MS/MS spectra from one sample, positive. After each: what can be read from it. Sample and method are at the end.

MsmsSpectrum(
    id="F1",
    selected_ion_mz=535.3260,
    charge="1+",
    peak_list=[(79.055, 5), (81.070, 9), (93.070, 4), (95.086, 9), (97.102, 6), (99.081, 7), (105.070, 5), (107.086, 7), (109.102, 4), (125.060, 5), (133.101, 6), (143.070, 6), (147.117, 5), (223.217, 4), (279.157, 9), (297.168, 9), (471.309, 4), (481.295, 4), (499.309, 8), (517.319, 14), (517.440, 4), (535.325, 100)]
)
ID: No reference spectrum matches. Formula: undetermined. Neutral losses: 3 H2O to 481.295. Low-mass fragments fit 147.117 C11H15+, 143.070 C7H11O3+, 125.060 C7H9O2+, 109.102 C8H13+, 107.086 C8H11+, 105.070 C8H9+, 99.081 C6H11O+, 97.102 C7H13+, 95.086 C7H11+, 93.070 C7H9+, 81.070 C6H9+, 79.055 C6H7+. Eluted at 5.6 min.

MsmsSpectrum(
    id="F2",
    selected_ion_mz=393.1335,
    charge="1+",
    peak_list=[(107.050, 16, "C7H7O+"), (147.044, 7, "C9H7O2+"), (149.024, 3), (167.034, 8, "C8H7O4+"), (179.034, 67, "C9H7O4+"), (197.045, 59, "C9H9O5+"), (205.050, 7, "C11H9O4+"), (287.092, 71, "C16H15O5+"), (299.092, 100, "C17H15O5+")]
)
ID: Tentatively methylphelligrin A, COc1cc2c(c(O)c1Cc1ccccc1O)C(=O)CC(c1ccc(O)cc1)O2 or a related isomer (C23H20O6, [M+H]+). Likely class: Diarylheptanoids. (p = 0.52). Eluted at 5.7 min.
Ranked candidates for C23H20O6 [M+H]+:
  COc1cc(O)c(Cc2ccccc2O)c(O)c1C(=O)C=Cc1ccc(O)cc1, p=0.17
  methylphelligrin A, COc1cc2c(c(O)c1Cc1ccccc1O)C(=O)CC(c1ccc(O)cc1)O2, p=0.14
  Methylphelligrin B, COc1cc(O)c2c(c1Cc1ccccc1O)OC(c1ccc(O)cc1)CC2=O, p=0.11
  COc1cc(O)c(Cc2ccccc2O)c2c1C(=O)CC(c1ccc(O)cc1)O2 (in silico), p=0.10
  something else, p=0.48

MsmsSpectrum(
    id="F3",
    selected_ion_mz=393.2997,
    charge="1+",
    peak_list=[(81.071, 18, "C6H9+"), (93.070, 11, "C7H9+"), (95.086, 14, "C7H11+"), (105.071, 8, "C8H9+"), (107.086, 13, "C8H11+"), (109.102, 11, "C8H13+"), (121.102, 15), (133.101, 9), (135.117, 14, "C10H15+"), (147.117, 12, "C11H15+"), (149.132, 9, "C11H17+"), (161.132, 9, "C12H17+"), (179.034, 22), (197.045, 16), (201.165, 8, "C15H21+"), (215.180, 11, "C16H23+"), (221.154, 15, "C14H21O2+"), (247.169, 10), (287.092, 20), (299.091, 25), (321.259, 11, "C24H33+"), (357.279, 100, "C24H37O2+")]
)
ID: Likely Deoxycholic acid, CC(CCC(=O)O)C1CCC2C3CCC4CC(O)CCC4(C)C3CC(O)C12C or a close isomer (C24H40O4, [M+H]+). Likely class: Steroids and steroid derivatives. (p = 0.84). Eluted at 5.7 min.
Ranked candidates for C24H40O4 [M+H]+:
  Deoxycholic acid, CC(CCC(=O)O)C1CCC2C3CCC4CC(O)CCC4(C)C3CC(O)C12C, p=0.31
  Hyodeoxycholic acid, CC(CCC(=O)O)C1CCC2C3CC(O)C4CC(O)CCC4(C)C3CCC12C, p=0.14
  11beta,12beta-Dihydroxy-5beta-cholan-24-oic Acid, CC(CCC(=O)O)C1CCC2C3CCC4CCCCC4(C)C3C(O)C(O)C12C, p=0.07
  CC(CCC(=O)O)C1CCC2C1C(C)CC1C2C(O)CC2CC(O)CCC21C, p=0.06
  CC(CCC(=O)O)C1CCC2C3CCC4CC(O)CCC4(C)C3C(O)CC12C, p=0.06
  something else, p=0.36

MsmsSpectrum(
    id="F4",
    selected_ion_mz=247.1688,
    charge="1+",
    peak_list=[(79.055, 7, "C6H7+"), (81.071, 20, "C6H9+"), (83.086, 7, "C6H11+"), (93.071, 16, "C7H9+"), (95.086, 22, "C7H11+"), (101.060, 10, "C5H9O2+"), (105.070, 18, "C8H9+"), (107.086, 13, "C8H11+"), (109.102, 13, "C8H13+"), (119.086, 24, "C9H11+"), (124.087, 81), (131.086, 12, "C10H11+"), (133.101, 19), (145.101, 8, "C11H13+"), (147.117, 8, "C11H15+"), (159.117, 10, "C12H15+"), (169.102, 10, "C13H13+"), (187.148, 29, "C14H19+"), (201.164, 7, "C15H21+"), (211.149, 21, "C16H19+"), (229.159, 29, "C16H21O+"), (247.169, 100, "C16H23O2+ (precursor)")]
)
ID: Composition C16H23O2+; not identified further. (p = 1.00). Eluted at 5.7 min.

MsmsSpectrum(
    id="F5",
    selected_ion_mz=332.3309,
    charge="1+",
    peak_list=[(91.055, 35, "C7H7+"), (240.269, 24, "C16H34N+"), (332.331, 100, "C23H42N+ (precursor)")]
)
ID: Benzyl-dimethyl-tetradecylammonium, CCCCCCCCCCCCCC[N+](C)(C)Cc1ccccc1 or a close isomer (C23H42N, [M]+). Likely class: Benzene and substituted derivatives. (p = 0.97). Eluted at 5.8 min.
Ranked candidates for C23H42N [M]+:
  Benzyl-dimethyl-tetradecylammonium, CCCCCCCCCCCCCC[N+](C)(C)Cc1ccccc1, p=0.97
  something else, p=0.03

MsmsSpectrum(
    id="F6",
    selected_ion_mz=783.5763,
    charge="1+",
    peak_list=[(81.070, 5, "C6H9+"), (95.086, 5, "C7H11+"), (109.102, 7, "C8H13+"), (133.102, 6), (135.117, 8, "C10H15+"), (147.117, 4, "C11H15+"), (149.133, 5, "C11H17+"), (159.118, 5, "C12H15+"), (161.133, 7, "C12H17+"), (175.148, 6, "C13H19+"), (189.164, 7, "C14H21+"), (215.179, 8, "C16H23+"), (221.154, 6, "C14H21O2+"), (227.180, 4, "C17H23+"), (247.169, 7, "C16H23O2+"), (293.212, 12, "C18H29O3+"), (321.259, 8, "C24H33+"), (337.254, 14, "C24H33O+"), (339.269, 13, "C24H35O+"), (355.264, 29, "C24H35O2+"), (357.279, 100, "C24H37O2+"), (373.274, 15, "C24H37O3+")]
)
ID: Best ion formula, uncertain: C48H79O8+. (p = 0.58). Eluted at 5.8 min.
Ranked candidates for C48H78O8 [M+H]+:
  CC(CCC(=O)O)C1CCC2C3C(O)CC4CC(OC(=O)CCC(C)C5CCC6C7C(O)CC8CC(O)CCC8(C)C7CC(O)C56C)CCC4(C)C3CCC12C, p=0.08
  CC(CCC(=O)OC1CCC2(C)C(C1)CC(O)C1C2CC(O)C2(C)C(C(C)CCC(=O)O)CCC12)C1CCC2C3CCC4CC(O)CCC4(C)C3CC(O)C12C, p=0.03
  something else, p=0.89

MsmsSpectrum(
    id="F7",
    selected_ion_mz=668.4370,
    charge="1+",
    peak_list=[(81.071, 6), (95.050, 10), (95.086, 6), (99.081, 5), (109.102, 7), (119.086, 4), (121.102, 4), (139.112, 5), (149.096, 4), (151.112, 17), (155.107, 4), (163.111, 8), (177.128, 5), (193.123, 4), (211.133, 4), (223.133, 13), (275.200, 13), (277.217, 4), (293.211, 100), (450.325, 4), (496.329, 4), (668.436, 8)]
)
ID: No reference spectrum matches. Formula: undetermined. Low-mass fragments fit 151.112 C10H15O+, 139.112 C9H15O+, 109.102 C8H13+, 95.086 C7H11+, 95.050 C6H7O+. Eluted at 5.8 min.

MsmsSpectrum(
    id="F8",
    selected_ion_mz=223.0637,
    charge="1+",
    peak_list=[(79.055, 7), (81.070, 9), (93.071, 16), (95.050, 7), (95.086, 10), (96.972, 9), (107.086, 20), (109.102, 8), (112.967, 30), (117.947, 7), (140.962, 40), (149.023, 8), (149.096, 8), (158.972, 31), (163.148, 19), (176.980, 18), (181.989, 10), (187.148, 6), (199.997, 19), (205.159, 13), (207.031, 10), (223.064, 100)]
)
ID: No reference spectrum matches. Formula: undetermined. Low-mass fragments fit 107.086 C8H11+, 95.086 C7H11+, 95.050 C6H7O+, 93.071 C7H9+, 81.070 C6H9+. Eluted at 5.8 min.

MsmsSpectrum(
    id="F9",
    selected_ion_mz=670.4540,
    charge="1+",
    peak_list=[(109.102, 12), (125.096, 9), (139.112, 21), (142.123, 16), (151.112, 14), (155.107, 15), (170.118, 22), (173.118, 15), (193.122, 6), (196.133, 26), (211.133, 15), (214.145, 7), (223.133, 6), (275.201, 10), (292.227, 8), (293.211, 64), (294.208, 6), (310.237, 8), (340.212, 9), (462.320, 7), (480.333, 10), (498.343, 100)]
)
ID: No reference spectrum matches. Ranked ion formulas (unconfirmed): C36H64NO10+, score 0.51. If C36H64NO10+: main product ions: 498.343 C27H48NO7+, 480.333 C27H46NO6+, 340.212 C18H30NO5+, 294.208 C17H28NO3+, 293.211 C18H29O3+, 292.227 C18H30NO2+, 275.201 C18H27O2+, 223.133 C13H19O3+, 214.145 C11H20NO3+, 211.133 C12H19O3+, 196.133 C11H18NO2+, 193.122 C12H17O2+, 173.118 C9H17O3+, 170.118 C9H16NO2+, 155.107 C9H15O2+, 151.112 C10H15O+, 142.123 C8H16NO+, 139.112 C9H15O+, 125.096 C8H13O+, 109.102 C8H13+. Eluted at 5.9 min.

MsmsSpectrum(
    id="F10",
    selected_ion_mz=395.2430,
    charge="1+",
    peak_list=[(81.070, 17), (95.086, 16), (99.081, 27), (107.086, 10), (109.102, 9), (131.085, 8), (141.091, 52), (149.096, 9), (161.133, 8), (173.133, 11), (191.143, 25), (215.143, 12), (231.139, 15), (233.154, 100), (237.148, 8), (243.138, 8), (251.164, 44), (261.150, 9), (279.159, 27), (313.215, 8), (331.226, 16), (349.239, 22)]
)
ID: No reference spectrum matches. Ranked ion formulas (unconfirmed): C23H31N4O2+, score 0.10. Neutral losses: CH2O2 to 349.239. Low-mass fragments fit 173.133 C13H17+, 161.133 C12H17+, 149.096 C10H13O+, 109.102 C8H13+, 107.086 C8H11+, 99.081 C6H11O+, 95.086 C7H11+, 81.070 C6H9+. Eluted at 5.9 min.

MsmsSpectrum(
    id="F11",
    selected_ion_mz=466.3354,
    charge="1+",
    peak_list=[(75.027, 63, "C3H7S+"), (81.071, 8, "C6H9+"), (83.086, 8, "C6H11+"), (86.097, 10, "C5H12N+"), (92.054, 12, "C3H10NS+"), (95.086, 13, "C7H11+"), (104.107, 23, "C5H14NO+"), (109.101, 7, "C8H13+"), (121.101, 8), (135.117, 8, "C10H15+"), (147.117, 8, "C11H15+"), (149.133, 7, "C11H17+"), (161.132, 7, "C12H17+"), (166.122, 7), (184.074, 7), (215.180, 7, "C16H23+"), (321.257, 10), (325.273, 30), (339.267, 19), (430.314, 100, "C27H44NOS+"), (448.327, 34, "C27H46NO2S+"), (466.333, 25, "C27H48NO3S+ (precursor)")]
)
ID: Best ion formula, uncertain: C27H48NO3S+. This scan alone may not settle the call. (p = 0.63). Eluted at 5.9 min.
Ranked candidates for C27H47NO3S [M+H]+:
  CSCCNC(=O)CCC(C)C1CCC2C3CCC4CC(O)CCC4(C)C3CC(O)C12C, p=0.23
  CSCCNC(=O)CCC(C)C1CCC2C3C(O)CC4CC(O)CCC4(C)C3CCC12C, p=0.10
  something else, p=0.67

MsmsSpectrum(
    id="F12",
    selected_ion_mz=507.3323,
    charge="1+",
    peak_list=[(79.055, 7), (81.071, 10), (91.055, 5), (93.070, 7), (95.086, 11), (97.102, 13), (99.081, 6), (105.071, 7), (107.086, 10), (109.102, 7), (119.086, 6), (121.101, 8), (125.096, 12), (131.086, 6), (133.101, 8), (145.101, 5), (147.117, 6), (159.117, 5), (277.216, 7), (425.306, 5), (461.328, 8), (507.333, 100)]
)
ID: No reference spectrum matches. Ranked ion formulas (unconfirmed): C29H47O7+, score 0.74; C30H43N4O3+, score 0.08. If right, neutral C29H46O7, [M+H]+. If C29H47O7+: peaks explained: 461.328 C28H45O5+, 425.306 C28H41O3+, 159.117 C12H15+, 147.117 C11H15+, 145.101 C11H13+, 131.086 C10H11+, 125.096 C8H13O+, 119.086 C9H11+, 109.102 C8H13+, 107.086 C8H11+, 105.071 C8H9+, 99.081 C6H11O+, 97.102 C7H13+, 95.086 C7H11+, 93.070 C7H9+, 91.055 C7H7+, 81.071 C6H9+, 79.055 C6H7+. Neutral losses: CH2O2 to 461.328. Eluted at 5.9 min.

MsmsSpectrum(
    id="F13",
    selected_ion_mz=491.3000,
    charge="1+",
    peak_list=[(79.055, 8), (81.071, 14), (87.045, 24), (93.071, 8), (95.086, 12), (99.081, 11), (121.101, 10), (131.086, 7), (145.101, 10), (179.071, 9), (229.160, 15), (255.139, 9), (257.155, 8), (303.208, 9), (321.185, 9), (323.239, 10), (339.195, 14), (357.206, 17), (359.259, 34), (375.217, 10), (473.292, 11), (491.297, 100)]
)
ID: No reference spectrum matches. Formula: undetermined. Neutral losses: H2O to 473.292, C5H8O4 to 359.259. Low-mass fragments fit 145.101 C11H13+, 131.086 C10H11+, 99.081 C6H11O+, 95.086 C7H11+, 93.071 C7H9+, 87.045 C4H7O2+, 81.071 C6H9+, 79.055 C6H7+. Eluted at 5.9 min.

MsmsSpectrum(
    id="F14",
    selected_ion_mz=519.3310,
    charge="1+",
    peak_list=[(81.071, 6, "C6H9+"), (83.086, 4, "C6H11+"), (93.071, 6, "C7H9+"), (95.086, 8, "C7H11+"), (105.071, 7, "C8H9+"), (107.086, 6, "C8H11+"), (109.101, 5, "C8H13+"), (121.101, 7), (125.097, 6, "C8H13O+"), (131.086, 5, "C10H11+"), (137.096, 4, "C9H13O+"), (161.132, 4, "C12H17+"), (185.133, 5, "C14H17+"), (187.148, 4, "C14H19+"), (197.133, 4, "C15H17+"), (229.124, 4, "C15H17O2+"), (359.259, 7, "C23H35O3+"), (473.331, 5), (483.312, 5, "C30H43O5+"), (500.360, 4), (501.316, 20), (519.332, 100, "C30H47O7+ (precursor)")]
)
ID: Composition C30H47O7+; not identified further. (p = 0.92). Eluted at 5.9 min.
Ranked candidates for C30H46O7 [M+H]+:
  CC1CCC2(C(=O)O)CCC3(C)C(=CCC4C(C)(CC(=O)O)C(C(C)(C)C(=O)O)CCC43C)C2C1(C)O, p=0.05
  Corosin, CC1CCC2(C(=O)O)CCC3(C)C(=CCC4C5(C)CC(O)C(O)C(C)(C(=O)O)C5CCC43C)C2C1(C)O, p=0.04
  jaligonic acid, CC1(C(=O)O)CCC2(C(=O)O)CCC3(C)C(=CCC4C5(C)CC(O)C(O)C(C)(CO)C5CCC43C)C2C1, p=0.04
  CC1(C)CCC2(C(=O)O)CCC3(C)C(=CCC4C5(C)CC(O)C(O)C(C)(C(=O)O)C5CCC43C)C2C1O, p=0.04
  CC1(C)CCC2(C(=O)O)CCC3(C)C(=CC(=O)C4C5(C)CC(O)C(O)C(C)(CO)C5CCC43C)C2C1O, p=0.03
  something else, p=0.80

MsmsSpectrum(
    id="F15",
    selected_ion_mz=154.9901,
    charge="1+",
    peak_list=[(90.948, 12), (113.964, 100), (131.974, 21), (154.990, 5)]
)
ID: Probably not a sample metabolite as such: iron adduct ion, FeC4H7N2O+. (p = 0.86). Eluted at 6.0 min.

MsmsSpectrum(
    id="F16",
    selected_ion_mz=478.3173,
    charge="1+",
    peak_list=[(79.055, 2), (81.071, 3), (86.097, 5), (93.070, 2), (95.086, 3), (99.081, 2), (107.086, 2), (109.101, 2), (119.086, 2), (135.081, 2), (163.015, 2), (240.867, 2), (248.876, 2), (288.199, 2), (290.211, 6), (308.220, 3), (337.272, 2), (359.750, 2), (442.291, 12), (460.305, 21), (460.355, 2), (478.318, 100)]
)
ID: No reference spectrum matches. Formula: undetermined. Low-mass fragments fit 135.081 C9H11O+, 119.086 C9H11+, 109.101 C8H13+, 107.086 C8H11+, 99.081 C6H11O+, 95.086 C7H11+, 93.070 C7H9+, 86.097 C5H12N+, 81.071 C6H9+, 79.055 C6H7+. Often a marker: 86.097 (leucine or isoleucine immonium); isomers are possible. Eluted at 6.0 min.

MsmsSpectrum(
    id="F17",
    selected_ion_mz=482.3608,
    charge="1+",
    peak_list=[(86.097, 9, "C5H12N+"), (104.107, 100, "C5H14NO+"), (125.000, 6, "C2H6O4P+"), (184.074, 13, "C5H15NO4P+"), (482.361, 21, "C24H53NO6P+ (precursor)")]
)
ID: Likely the lipid LPC O-16:0 (C24H52NO6P, [M+H]+). (p = 0.84). Eluted at 6.0 min.

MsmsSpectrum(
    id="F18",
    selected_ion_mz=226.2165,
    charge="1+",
    peak_list=[(81.071, 22, "C6H9+"), (83.086, 27, "C6H11+"), (95.086, 30, "C7H11+"), (97.065, 16, "C6H9O+"), (97.102, 34, "C7H13+"), (109.102, 24, "C8H13+"), (111.081, 14, "C7H11O+"), (111.117, 23, "C8H15+"), (114.092, 14, "C6H12NO+"), (114.957, 20), (115.964, 15), (117.980, 21), (121.102, 24), (126.956, 19), (135.117, 26), (143.960, 15), (149.133, 15, "C11H17+"), (161.945, 31), (161.970, 38), (191.180, 56, "C14H23+"), (209.190, 39, "C14H25O+"), (226.217, 100, "C14H28NO+ (precursor)")]
)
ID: A weak lead: FA 14:1 amide, C14H27NO, [M+H]+. (p = 0.54). Eluted at 6.1 min.

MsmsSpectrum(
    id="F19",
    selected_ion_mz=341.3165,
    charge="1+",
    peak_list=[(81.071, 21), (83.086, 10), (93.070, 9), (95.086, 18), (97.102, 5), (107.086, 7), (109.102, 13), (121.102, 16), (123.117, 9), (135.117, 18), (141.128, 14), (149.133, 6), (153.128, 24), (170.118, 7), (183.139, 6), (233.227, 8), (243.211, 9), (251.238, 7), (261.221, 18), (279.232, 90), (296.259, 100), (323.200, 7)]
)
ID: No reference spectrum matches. Ranked ion formulas (unconfirmed): C20H41N2O2+, score 0.21. Neutral losses: C2H7N to 296.259. Low-mass fragments fit 170.118 C9H16NO2+, 153.128 C10H17O+, 149.133 C11H17+, 141.128 C9H17O+, 135.117 C10H15+, 123.117 C9H15+, 109.102 C8H13+, 107.086 C8H11+, 95.086 C7H11+, 93.070 C7H9+, 81.071 C6H9+. Eluted at 6.1 min.

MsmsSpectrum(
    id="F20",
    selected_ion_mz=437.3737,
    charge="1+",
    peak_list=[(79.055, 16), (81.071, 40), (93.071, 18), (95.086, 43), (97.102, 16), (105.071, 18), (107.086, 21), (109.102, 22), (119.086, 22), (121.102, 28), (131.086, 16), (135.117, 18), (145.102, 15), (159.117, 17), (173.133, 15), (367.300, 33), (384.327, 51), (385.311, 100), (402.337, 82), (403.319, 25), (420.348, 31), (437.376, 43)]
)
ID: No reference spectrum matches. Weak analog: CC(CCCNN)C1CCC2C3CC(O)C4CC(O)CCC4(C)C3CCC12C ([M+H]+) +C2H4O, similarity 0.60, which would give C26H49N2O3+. Ranked ion formulas (unconfirmed): C26H49N2O3+, score 0.96. If right, neutral C26H48N2O3, [M+H]+. If C26H49N2O3+: main product ions: 420.348 C26H46NO3+, 402.337 C26H44NO2+, 384.327 C26H42NO+, 173.133 C13H17+, 159.117 C12H15+, 145.102 C11H13+, 135.117 C10H15+, 131.086 C10H11+, 119.086 C9H11+, 109.102 C8H13+, 107.086 C8H11+, 105.071 C8H9+, 97.102 C7H13+, 95.086 C7H11+, 93.071 C7H9+, 81.071 C6H9+, 79.055 C6H7+. Neutral losses: NH3 to 420.348, H2O + NH3 to 402.337. Eluted at 6.1 min.

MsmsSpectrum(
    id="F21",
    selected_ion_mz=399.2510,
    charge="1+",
    peak_list=[(81.071, 12, "C6H9+"), (83.086, 25, "C6H11+"), (93.071, 5, "C7H9+"), (95.086, 13, "C7H11+"), (97.102, 6, "C7H13+"), (98.984, 18, "H4O4P+"), (101.097, 17, "C6H13O+"), (107.086, 6, "C8H11+"), (109.102, 14, "C8H13+"), (121.101, 5), (125.000, 7, "C2H6O4P+"), (133.101, 8), (135.117, 6, "C10H15+"), (143.010, 14, "C2H8O5P+"), (147.117, 10, "C11H15+"), (149.133, 4, "C11H17+"), (161.133, 8, "C12H17+"), (189.164, 6, "C14H21+"), (199.073, 100, "C6H16O5P+"), (203.180, 4, "C15H23+"), (299.162, 44, "C12H28O6P+"), (399.251, 16, "C18H40O7P+ (precursor)")]
)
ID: [M+H]+ of C18H39O7P, probably Tri(butoxyethyl)phosphate, CCCCOCCOP(=O)(OCCOCCCC)OCCOCCCC. Likely class: Organic phosphoric acids and derivatives. (p = 0.86). Eluted at 6.3 min.
Ranked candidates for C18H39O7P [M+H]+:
  Tri(butoxyethyl)phosphate, CCCCOCCOP(=O)(OCCOCCCC)OCCOCCCC, p=0.86
  something else, p=0.14

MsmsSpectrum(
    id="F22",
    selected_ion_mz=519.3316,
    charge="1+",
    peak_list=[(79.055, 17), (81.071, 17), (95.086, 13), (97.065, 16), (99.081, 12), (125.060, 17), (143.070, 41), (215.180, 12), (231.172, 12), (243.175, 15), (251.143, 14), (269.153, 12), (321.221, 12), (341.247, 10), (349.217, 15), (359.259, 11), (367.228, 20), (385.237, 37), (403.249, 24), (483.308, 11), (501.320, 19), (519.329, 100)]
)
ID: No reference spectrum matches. Formula: undetermined. Low-mass fragments fit 143.070 C7H11O3+, 125.060 C7H9O2+, 99.081 C6H11O+, 97.065 C6H9O+, 95.086 C7H11+, 81.071 C6H9+, 79.055 C6H7+. Eluted at 6.5 min.

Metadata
Organism: Mus musculus
MS platform: Q Exactive
Study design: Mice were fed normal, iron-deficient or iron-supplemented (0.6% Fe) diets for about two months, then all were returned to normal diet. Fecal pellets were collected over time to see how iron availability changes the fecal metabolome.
Health: healthy
Extract: methanol-water (4:1)
Treatment: iron-supplemented diet (0.6% Fe)
Time: day 75
Method: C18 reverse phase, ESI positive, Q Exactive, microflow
Material: feces
Diet phase: returned to normal diet
Project: 09182020 Mouse diet study microflow
